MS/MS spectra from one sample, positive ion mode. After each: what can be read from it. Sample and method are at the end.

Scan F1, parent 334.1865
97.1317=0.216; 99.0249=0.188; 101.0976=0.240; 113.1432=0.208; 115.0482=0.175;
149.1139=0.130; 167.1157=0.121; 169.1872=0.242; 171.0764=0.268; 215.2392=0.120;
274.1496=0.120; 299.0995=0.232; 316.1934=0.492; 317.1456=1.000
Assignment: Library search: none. No confident formula. By mass alone: 171.0764 C7H11N2O3+. Eluted at 1.0 min.

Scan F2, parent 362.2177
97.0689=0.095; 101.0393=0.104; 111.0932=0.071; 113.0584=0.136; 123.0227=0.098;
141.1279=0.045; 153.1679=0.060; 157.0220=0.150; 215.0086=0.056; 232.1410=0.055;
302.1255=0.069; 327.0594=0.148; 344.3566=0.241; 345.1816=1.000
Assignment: Composition C17H32NO7+; not identified further. A better scan would help confirm this. Eluted at 0.8 min.

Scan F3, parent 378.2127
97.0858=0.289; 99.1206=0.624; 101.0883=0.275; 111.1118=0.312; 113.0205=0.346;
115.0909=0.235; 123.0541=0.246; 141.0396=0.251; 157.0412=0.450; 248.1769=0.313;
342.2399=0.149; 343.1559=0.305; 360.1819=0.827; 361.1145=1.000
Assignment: Ion formula probably C17H32NO8+. A better scan would help confirm this. Some main peaks are unassigned, so the spectrum may be mixed. Eluted at 0.5 min.

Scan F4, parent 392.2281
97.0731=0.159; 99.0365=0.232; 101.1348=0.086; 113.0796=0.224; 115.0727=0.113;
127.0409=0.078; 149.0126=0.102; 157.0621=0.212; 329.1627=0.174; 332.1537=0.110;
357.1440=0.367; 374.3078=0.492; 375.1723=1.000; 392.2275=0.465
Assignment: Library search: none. No confident formula. Eluted at 0.8 min.

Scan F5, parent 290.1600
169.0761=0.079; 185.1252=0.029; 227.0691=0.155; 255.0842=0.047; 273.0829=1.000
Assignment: Composition C13H24NO6+; not identified further. A better scan would help confirm this. Some main peaks are unassigned, so the spectrum may be mixed. Eluted at 0.6 min.

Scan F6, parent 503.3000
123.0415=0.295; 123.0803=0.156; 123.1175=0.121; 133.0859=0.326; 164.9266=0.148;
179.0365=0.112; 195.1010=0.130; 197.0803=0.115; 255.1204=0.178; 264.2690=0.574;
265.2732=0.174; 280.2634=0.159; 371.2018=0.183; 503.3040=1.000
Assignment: Ion formula probably C29H43O7+. A better scan would help confirm this. Eluted at 0.5 min.

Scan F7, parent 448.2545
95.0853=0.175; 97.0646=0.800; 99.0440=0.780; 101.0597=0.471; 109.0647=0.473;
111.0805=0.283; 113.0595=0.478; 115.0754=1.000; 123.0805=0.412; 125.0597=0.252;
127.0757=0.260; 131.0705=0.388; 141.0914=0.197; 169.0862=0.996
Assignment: Ion formula probably C21H38NO9+. Eluted at 0.9 min.

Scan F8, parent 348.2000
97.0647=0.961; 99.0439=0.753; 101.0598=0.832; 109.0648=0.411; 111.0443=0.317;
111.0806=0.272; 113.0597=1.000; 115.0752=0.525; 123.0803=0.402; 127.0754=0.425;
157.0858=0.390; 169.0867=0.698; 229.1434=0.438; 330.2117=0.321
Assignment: Likely formula C16H26O7 ([M+NH4]+, ion C16H30NO7+). Eluted at 0.9 min.

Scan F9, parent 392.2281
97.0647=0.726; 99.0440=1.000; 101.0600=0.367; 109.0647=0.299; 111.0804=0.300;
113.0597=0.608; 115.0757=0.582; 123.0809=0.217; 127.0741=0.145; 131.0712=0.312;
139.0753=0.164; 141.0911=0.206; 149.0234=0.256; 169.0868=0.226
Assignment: Ion formula probably C18H34NO8+. Eluted at 0.8 min.

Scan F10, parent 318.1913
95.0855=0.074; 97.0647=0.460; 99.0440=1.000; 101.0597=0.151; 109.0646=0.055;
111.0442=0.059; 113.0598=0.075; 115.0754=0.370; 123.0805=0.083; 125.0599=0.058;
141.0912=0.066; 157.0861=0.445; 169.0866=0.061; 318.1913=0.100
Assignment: Likely formula C15H24O6 ([M+NH4]+, ion C15H28NO6+). Eluted at 0.8 min.
Structure candidates for C15H24O6 [M+NH4]+, most likely first: CC=COC1C(C2COC(C)(C)O2)OC2OC(C)(C)OC21, p=11% | not listed, p=89%

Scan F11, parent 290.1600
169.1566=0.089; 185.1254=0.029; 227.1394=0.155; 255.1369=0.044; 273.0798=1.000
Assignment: Composition C13H24NO6+; not identified further. A better scan would help confirm this. Some main peaks are unassigned, so the spectrum may be mixed. Eluted at 0.9 min.

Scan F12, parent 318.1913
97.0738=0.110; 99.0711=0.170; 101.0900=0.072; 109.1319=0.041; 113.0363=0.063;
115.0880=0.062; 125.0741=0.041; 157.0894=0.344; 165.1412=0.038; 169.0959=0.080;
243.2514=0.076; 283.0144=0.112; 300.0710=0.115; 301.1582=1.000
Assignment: Ion formula probably C15H28NO6+. A better scan would help confirm this. Some main peaks are unassigned, so the spectrum may be mixed. Eluted at 0.6 min.

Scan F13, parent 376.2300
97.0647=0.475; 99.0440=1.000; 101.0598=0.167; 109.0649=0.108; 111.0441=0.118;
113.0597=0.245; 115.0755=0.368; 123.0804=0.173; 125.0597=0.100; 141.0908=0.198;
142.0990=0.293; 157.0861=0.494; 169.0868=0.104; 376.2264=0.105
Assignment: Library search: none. Ranked ion formulas (unconfirmed): C16H35NNaO7+, score 0.76. The first would be C16H35NO7 as [M+Na]+. By mass alone: 169.0868 C9H13O3+, 157.0861 C8H13O3+, 115.0755 C6H11O2+, 109.0649 C7H9O+, 101.0598 C5H9O2+. Eluted at 0.8 min.

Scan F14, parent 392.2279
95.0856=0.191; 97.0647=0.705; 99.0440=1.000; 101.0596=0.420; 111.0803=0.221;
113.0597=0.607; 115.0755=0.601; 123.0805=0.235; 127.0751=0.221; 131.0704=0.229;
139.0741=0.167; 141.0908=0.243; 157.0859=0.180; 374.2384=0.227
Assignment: Ion formula probably C18H34NO8+. Eluted at 0.6 min.

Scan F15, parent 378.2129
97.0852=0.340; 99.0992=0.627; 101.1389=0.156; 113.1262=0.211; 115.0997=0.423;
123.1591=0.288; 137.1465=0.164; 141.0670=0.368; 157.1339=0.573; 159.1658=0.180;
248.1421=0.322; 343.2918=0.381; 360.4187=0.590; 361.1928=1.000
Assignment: Ion formula probably C17H32NO8+. A better scan would help confirm this. Some main peaks are unassigned, so the spectrum may be mixed. Eluted at 1.0 min.

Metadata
Source: Homo sapiens
Acquired on: LTQ Velos ETD
Method: LC-MS/MS lipidomics, positive mode
Material: blood plasma
Study: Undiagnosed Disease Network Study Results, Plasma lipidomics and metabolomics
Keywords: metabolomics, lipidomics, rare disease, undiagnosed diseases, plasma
